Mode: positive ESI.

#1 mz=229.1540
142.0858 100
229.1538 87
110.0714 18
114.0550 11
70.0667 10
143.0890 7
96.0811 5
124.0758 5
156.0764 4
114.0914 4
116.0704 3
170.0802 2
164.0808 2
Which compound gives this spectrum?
[M]+ of C11H21N2O3, probably Tmap, CC(C(=O)N1CCCC1C(=O)[O-])[N+](C)(C)C. It comes off at 18 s.
Candidates for C11H20N2O3 [M]+, with the chance of each: Tmap, CC(C(=O)N1CCCC1C(=O)[O-])[N+](C)(C)C 0.77; none of these 0.23
Peak assignments: m/z 229.1538 C11H21N2O3+ (precursor); m/z 142.0858 C7H12NO2+ (C4H9NO lost); m/z 124.0758 C7H10NO+ (C4H11NO2 lost); m/z 114.0550 C5H8NO2+ (C6H13NO lost); m/z 96.0811 C6H10N+ (C5H11NO3 lost)

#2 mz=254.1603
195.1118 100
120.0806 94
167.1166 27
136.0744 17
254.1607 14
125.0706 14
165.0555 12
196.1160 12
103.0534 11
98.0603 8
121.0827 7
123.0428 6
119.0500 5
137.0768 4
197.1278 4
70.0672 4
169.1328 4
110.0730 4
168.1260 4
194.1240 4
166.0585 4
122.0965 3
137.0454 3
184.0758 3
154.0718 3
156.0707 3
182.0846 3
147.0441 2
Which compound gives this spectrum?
Tentatively Verpacamide A, NC(N)=NCCCC1NC(=O)C2CCCN2C1=O or a related isomer (C11H19N5O2, [M+H]+). Likely class: Carboxylic acids and derivatives. It comes off at 25 s.
Candidates for C11H19N5O2 [M+H]+, with the chance of each: Verpacamide A, NC(N)=NCCCC1NC(=O)C2CCCN2C1=O 0.54; none of these 0.46
Peak assignments: m/z 254.1607 C11H20N5O2+ (precursor); m/z 197.1278 C10H17N2O2+ (CH3N3 lost); m/z 195.1118 C10H15N2O2+ (CH5N3 lost); m/z 169.1328 C9H17N2O+ (C2H3N3O lost); m/z 167.1166 C9H15N2O+ (C2H5N3O lost); m/z 136.0744 C8H10NO+ (C3H10N4O lost); m/z 125.0706 C6H9N2O+ (C5H11N3O lost); m/z 123.0428 C7H7O2+ (C4H13N5 lost); m/z 120.0806 C8H10N+ (C3H10N4O2 lost); m/z 119.0500 C8H7O+ (C3H13N5O lost); m/z 103.0534 C8H7+ (C3H13N5O2 lost); m/z 98.0603 C5H8NO+ (C6H12N4O lost)

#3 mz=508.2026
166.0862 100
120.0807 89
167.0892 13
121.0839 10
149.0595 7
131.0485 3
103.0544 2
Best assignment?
Best ion formula, uncertain: C21H34NO13+. Another ion of the same compound would help confirm this. It comes off at 30 s.
Peak assignments: m/z 166.0862 C9H12NO2+; m/z 149.0595 C9H9O2+; m/z 120.0807 C8H10N+

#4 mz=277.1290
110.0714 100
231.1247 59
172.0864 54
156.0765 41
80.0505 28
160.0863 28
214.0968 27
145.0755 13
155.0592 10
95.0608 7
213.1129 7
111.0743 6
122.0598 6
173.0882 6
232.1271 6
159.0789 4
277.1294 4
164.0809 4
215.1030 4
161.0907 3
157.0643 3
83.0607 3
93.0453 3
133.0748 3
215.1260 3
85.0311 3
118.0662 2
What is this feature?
[M+H]+ of C13H16N4O3, probably O=C(CCn1cccc1)NC(Cc1cnc[nH]1)C(=O)O. It comes off at 32 s.
Candidates for C13H16N4O3 [M+H]+, with the chance of each: O=C(CCn1cccc1)NC(Cc1cnc[nH]1)C(=O)O 0.75; none of these 0.25
Peak assignments: m/z 277.1294 C13H17N4O3+ (precursor); m/z 231.1247 C12H15N4O+ (CH2O2 lost); m/z 214.0968 C12H12N3O+ (CH5NO2 lost); m/z 213.1129 C12H13N4+ (CH2O2 + H2O lost); m/z 172.0864 C10H10N3+ (C3H7NO3 lost); m/z 160.0863 C9H10N3+ (C4H7NO3 lost); m/z 156.0765 C6H10N3O2+ (C7H7NO lost); m/z 155.0592 C10H7N2+ (C3H10N2O3 lost); m/z 145.0755 C9H9N2+ (C4H8N2O3 lost); m/z 122.0598 C7H8NO+ (C6H9N3O2 lost); m/z 110.0714 C5H8N3+ histidine immonium; m/z 95.0608 C5H7N2+ (C8H10N2O3 lost); m/z 80.0505 C5H6N+ (C8H11N3O3 lost)

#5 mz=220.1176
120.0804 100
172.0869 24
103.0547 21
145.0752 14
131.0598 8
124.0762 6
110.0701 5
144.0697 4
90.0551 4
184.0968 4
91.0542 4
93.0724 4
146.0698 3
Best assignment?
Tentatively pantothenic acid, CC(C)(CO)C(O)C(=O)NCCC(=O)O or a related isomer (C9H17NO5, [M+H]+). It comes off at 37 s.
Candidates for C9H17NO5 [M+H]+, with the chance of each: pantothenic acid, CC(C)(CO)C(O)C(=O)NCCC(=O)O 0.37; none of these 0.63
Peak assignments: m/z 124.0762 C7H10NO+ (C2H8O4 lost); m/z 120.0804 C8H10N+ (CH8O5 lost); m/z 103.0547 C8H7+ (CH11NO5 lost)

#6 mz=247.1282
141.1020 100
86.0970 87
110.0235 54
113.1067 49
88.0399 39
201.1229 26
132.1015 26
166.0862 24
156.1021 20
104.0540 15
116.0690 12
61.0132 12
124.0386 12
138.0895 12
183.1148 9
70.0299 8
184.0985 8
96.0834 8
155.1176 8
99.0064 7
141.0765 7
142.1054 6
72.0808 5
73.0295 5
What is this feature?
Tentatively aspartylleucine, CC(C)CC(NC(=O)C(N)CC(=O)O)C(=O)O or a related isomer (C10H18N2O5, [M+H]+). Likely class: Carboxylic acids and derivatives. It comes off at 39 s.
Candidates for C10H18N2O5 [M+H]+, with the chance of each: aspartylleucine, CC(C)CC(NC(=O)C(N)CC(=O)O)C(=O)O 0.62; Asp-Ile, CCC(C)C(NC(=O)C(N)CC(=O)O)C(=O)O 0.08; none of these 0.30
Peak assignments: m/z 201.1229 C9H17N2O3+ (CH2O2 lost); m/z 166.0862 C9H12NO2+ (CH7NO3 lost); m/z 156.1021 C8H14NO2+ (C2H5NO3 lost); m/z 155.1176 C8H15N2O+ (C2H4O4 lost); m/z 141.1020 C7H13N2O+ (C3H6O4 lost); m/z 138.0895 C8H12NO+ (C2H7NO4 lost); m/z 132.1015 C6H14NO2+ (C4H5NO3 lost); m/z 124.0386 C6H6NO2+ (C4H13NO3 lost); m/z 116.0690 C5H10NO2+ (C5H9NO3 lost); m/z 113.1067 C6H13N2+ (C4H6O5 lost); m/z 110.0235 C5H4NO2+ (C5H15NO3 lost); m/z 99.0064 C4H3O3+ (C6H16N2O2 lost); m/z 88.0399 C3H6NO2+ (C7H13NO3 lost); m/z 86.0970 C5H12N+ (C5H7NO5 lost); m/z 73.0295 C3H5O2+ (C7H14N2O3 lost); m/z 72.0808 C4H10N+ (C6H9NO5 lost); m/z 70.0299 C3H4NO+ (C7H15NO4 lost)

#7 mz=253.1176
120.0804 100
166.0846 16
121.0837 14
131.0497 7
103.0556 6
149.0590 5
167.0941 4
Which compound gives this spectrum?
Tentatively Ser-phe, NC(CO)C(=O)NC(Cc1ccccc1)C(=O)O or a related isomer (C12H16N2O4, [M+H]+). Likely class: Carboxylic acids and derivatives. It comes off at 49 s.
Candidates for C12H16N2O4 [M+H]+, with the chance of each: Ser-phe, NC(CO)C(=O)NC(Cc1ccccc1)C(=O)O 0.68; none of these 0.32
Peak assignments: m/z 166.0846 C9H12NO2+ (C3H5NO2 lost); m/z 149.0590 C9H9O2+ (C3H8N2O2 lost); m/z 131.0497 C9H7O+ (C3H10N2O3 lost); m/z 120.0804 C8H10N+ (C4H7NO4 lost)

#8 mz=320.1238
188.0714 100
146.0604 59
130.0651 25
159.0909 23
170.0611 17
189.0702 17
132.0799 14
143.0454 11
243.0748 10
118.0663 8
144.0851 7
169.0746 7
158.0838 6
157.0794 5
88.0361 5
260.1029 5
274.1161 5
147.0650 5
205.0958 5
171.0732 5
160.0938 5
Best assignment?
Tentatively aspartyltryptophan, NC(CC(=O)O)C(=O)NC(Cc1c[nH]c2ccccc12)C(=O)O or a related isomer (C15H17N3O5, [M+H]+). Likely class: Carboxylic acids and derivatives. It comes off at 108 s.
Candidates for C15H17N3O5 [M+H]+, with the chance of each: aspartyltryptophan, NC(CC(=O)O)C(=O)NC(Cc1c[nH]c2ccccc12)C(=O)O 0.62; NC(CC(=O)NC(Cc1c[nH]c2ccccc12)C(=O)O)C(=O)O 0.04; none of these 0.34
Peak assignments: m/z 274.1161 C14H16N3O3+ (CH2O2 lost); m/z 260.1029 C13H14N3O3+ (C2H4O2 lost); m/z 243.0748 C13H11N2O3+ (C2H7NO2 lost); m/z 205.0958 C11H13N2O2+ (C4H5NO3 lost); m/z 188.0714 C11H10NO2+ (C4H8N2O3 lost); m/z 170.0611 C11H8NO+ (C4H10N2O4 lost); m/z 169.0746 C11H9N2+ (C4H9NO5 lost); m/z 159.0909 C10H11N2+ (C5H7NO5 lost); m/z 146.0604 C9H8NO+ (C6H10N2O4 lost); m/z 143.0454 C5H7N2O3+ (C10H11NO2 lost); m/z 132.0799 C9H10N+ (C6H8N2O5 lost); m/z 130.0651 C9H8N+ (C6H10N2O5 lost); m/z 118.0663 C8H8N+

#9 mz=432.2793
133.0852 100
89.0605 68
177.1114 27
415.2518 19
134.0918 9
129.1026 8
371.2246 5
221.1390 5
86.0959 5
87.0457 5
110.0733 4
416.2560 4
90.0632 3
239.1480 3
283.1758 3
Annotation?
[M+NH4]+ of C18H38O10, probably Nonaethylene glycol, OCCOCCOCCOCCOCCOCCOCCOCCOCCO. Likely class: Organooxygen compounds. It comes off at 207 s.
Candidates for C18H38O10 [M+NH4]+, with the chance of each: Nonaethylene glycol, OCCOCCOCCOCCOCCOCCOCCOCCOCCO 0.87; none of these 0.13
Peak assignments: m/z 415.2518 C18H39O10+ (NH3 lost); m/z 371.2246 C16H35O9+ (C2H7NO lost); m/z 221.1390 C10H21O5+; m/z 177.1114 C8H17O4+; m/z 133.0852 C6H13O3+; m/z 89.0605 C4H9O2+

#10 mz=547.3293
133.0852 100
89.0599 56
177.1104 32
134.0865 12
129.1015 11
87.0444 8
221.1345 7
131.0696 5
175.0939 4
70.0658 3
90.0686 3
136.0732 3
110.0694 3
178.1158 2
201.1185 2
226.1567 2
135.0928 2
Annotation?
By mass alone: 89.0599 C4H9O2+, 87.0444 C4H7O2+. Commonly read as 89.0599 (polyethylene glycol unit), though other structures fit. No confident formula. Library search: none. It comes off at 227 s.

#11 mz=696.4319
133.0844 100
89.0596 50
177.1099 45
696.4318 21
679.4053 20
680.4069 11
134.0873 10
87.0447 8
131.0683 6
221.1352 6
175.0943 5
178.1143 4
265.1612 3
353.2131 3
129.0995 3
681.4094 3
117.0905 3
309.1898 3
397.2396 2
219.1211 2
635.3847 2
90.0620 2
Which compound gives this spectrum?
[M+NH4]+ of C30H62O16, probably HO-PEG15-OH, OCCOCCOCCOCCOCCOCCOCCOCCOCCOCCOCCOCCOCCOCCOCCO. Likely class: Organooxygen compounds. It comes off at 241 s.
Candidates for C30H62O16 [M+NH4]+, with the chance of each: HO-PEG15-OH, OCCOCCOCCOCCOCCOCCOCCOCCOCCOCCOCCOCCOCCOCCOCCO 0.76; none of these 0.24
Peak assignments: m/z 696.4318 C30H66NO16+ (precursor); m/z 680.4069 C29H62NO16+ (CH4 lost); m/z 679.4053 C30H63O16+ (NH3 lost); m/z 177.1099 C8H17O4+; m/z 133.0844 C6H13O3+; m/z 89.0596 C4H9O2+; m/z 87.0447 C4H7O2+

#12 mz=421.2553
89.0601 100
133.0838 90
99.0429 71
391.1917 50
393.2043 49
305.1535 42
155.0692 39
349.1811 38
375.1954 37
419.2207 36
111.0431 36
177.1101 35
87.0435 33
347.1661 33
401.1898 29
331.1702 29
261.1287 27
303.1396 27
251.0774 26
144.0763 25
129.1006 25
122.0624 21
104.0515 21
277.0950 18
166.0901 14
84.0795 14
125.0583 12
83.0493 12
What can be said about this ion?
By mass alone: 89.0601 C4H9O2+, 87.0435 C4H7O2+, 84.0795 C5H10N+. Commonly read as 89.0601 (polyethylene glycol unit), though other structures fit. No confident formula. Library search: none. It comes off at 247 s.

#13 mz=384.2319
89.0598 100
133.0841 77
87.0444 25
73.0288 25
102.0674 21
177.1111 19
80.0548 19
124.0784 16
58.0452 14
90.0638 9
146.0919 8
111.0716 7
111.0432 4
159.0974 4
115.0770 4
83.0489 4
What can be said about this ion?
By mass alone: 89.0598 C4H9O2+, 87.0444 C4H7O2+, 73.0288 C3H5O2+. Commonly read as 89.0598 (polyethylene glycol unit), though other structures fit. No confident formula. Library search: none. It comes off at 248 s.

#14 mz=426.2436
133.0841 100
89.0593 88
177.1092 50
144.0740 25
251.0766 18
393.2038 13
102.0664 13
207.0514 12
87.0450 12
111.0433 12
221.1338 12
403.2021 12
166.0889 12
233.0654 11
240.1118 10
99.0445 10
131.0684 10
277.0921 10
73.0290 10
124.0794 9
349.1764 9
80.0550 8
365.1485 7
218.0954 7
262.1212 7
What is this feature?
By mass alone: 89.0593 C4H9O2+, 87.0450 C4H7O2+, 73.0290 C3H5O2+. Commonly read as 89.0593 (polyethylene glycol unit), though other structures fit. No confident formula. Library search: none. It comes off at 251 s.

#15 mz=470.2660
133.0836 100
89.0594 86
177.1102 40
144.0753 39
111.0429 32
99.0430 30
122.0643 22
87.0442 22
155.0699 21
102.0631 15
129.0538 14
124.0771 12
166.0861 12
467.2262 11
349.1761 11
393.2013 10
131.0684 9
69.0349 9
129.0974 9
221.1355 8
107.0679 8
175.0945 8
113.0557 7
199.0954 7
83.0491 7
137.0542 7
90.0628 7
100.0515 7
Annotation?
By mass alone: 89.0594 C4H9O2+, 87.0442 C4H7O2+, 69.0349 C4H5O+. Commonly read as 89.0594 (polyethylene glycol unit), though other structures fit. No confident formula. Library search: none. It comes off at 257 s.

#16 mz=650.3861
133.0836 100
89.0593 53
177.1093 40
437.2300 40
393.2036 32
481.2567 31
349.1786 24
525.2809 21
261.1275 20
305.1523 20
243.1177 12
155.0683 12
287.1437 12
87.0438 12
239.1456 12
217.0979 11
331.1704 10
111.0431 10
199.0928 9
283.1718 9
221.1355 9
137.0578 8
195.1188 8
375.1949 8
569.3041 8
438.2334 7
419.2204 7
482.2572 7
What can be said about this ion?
Best ion formula, uncertain: C35H56NO10+. This scan alone may not settle the call. Much of the strong signal is not assigned to this ion. It comes off at 262 s.

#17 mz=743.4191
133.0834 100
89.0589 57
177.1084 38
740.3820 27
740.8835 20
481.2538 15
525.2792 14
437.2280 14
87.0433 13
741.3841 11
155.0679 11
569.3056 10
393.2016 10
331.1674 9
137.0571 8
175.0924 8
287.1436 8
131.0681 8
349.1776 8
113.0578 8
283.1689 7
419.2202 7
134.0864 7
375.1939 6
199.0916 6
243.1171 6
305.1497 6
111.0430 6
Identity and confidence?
By mass alone: 89.0589 C4H9O2+, 87.0433 C4H7O2+. Commonly read as 89.0589 (polyethylene glycol unit), though other structures fit. No confident formula. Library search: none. It comes off at 271 s.

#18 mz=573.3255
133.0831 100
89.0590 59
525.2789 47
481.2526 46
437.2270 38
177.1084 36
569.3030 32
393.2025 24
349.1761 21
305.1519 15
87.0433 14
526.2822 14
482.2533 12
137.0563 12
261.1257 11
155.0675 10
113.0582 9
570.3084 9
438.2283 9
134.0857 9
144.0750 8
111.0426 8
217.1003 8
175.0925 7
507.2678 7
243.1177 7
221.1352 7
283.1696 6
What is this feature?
By mass alone: 144.0750 C5H10N3O2+, 89.0590 C4H9O2+, 87.0433 C4H7O2+. Commonly read as 89.0590 (polyethylene glycol unit), though other structures fit. No confident formula. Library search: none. It comes off at 278 s.

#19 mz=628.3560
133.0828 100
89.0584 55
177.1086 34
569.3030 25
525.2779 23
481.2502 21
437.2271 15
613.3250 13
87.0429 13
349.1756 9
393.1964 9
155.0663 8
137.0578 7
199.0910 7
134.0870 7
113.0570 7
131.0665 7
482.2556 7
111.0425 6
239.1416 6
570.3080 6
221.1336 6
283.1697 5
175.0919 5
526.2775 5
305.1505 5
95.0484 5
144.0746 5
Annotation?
By mass alone: 89.0584 C4H9O2+, 87.0429 C4H7O2+. Commonly read as 89.0584 (polyethylene glycol unit), though other structures fit. No confident formula. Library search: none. It comes off at 283 s.

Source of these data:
Source given for the study: food metagenome
MS platform: maXis
Study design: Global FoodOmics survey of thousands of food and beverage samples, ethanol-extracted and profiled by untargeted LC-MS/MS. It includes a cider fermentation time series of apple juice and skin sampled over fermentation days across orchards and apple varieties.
Material: food
Extract: ethanol-water
Method: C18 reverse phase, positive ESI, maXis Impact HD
Project: GFOP - Food - Plate1-26;28
